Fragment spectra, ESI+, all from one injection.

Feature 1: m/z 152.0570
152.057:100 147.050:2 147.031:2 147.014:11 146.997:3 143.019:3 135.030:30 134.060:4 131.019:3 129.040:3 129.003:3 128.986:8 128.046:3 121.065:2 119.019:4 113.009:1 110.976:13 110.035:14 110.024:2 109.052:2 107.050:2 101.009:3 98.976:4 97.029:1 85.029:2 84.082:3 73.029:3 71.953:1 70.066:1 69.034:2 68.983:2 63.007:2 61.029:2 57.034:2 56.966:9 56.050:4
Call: Ion formula C5H6N5O+; adduct and structure open.

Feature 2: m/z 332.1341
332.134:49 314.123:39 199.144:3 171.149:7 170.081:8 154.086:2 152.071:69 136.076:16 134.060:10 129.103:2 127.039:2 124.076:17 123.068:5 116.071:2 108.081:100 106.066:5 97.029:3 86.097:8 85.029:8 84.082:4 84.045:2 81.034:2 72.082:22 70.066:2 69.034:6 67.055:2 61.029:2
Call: Tentatively Pyridoxine + O-Hex, Cc1ncc(COC2OC(CO)C(O)C(O)C2O)c(CO)c1O or a related isomer (C14H21NO8, [M+H]+). Confidence 0.67.
Ranked candidates for C14H21NO8 [M+H]+: Pyridoxine + O-Hex, Cc1ncc(COC2OC(CO)C(O)C(O)C2O)c(CO)c1O: 24%; Cc1ncc(COCC2OC(O)C(O)C(O)C2O)c(CO)c1O: 6%; Cc1ncc(COC2(CO)OC(CO)C(O)C2O)c(CO)c1O: 4%; other: 66%
Peaks: 69.034: C4H5O+; 72.082: C4H10N+; 85.029: C4H5O2+; 86.097: C5H12N+; 106.066: C7H8N+; 108.081: C7H10N+; 124.076: C7H10NO+; 134.060: C8H8NO+ (C6H14O7 lost); 136.076: C8H10NO+ (C6H12O7 lost); 152.071: C8H10NO2+ (C6H12O6 lost); 170.081: C8H12NO3+ (C6H10O5 lost); 314.123: C14H20NO7+ (H2O lost); 332.134: precursor

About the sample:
Mass spectrometer: Q Exactive Orbitrap
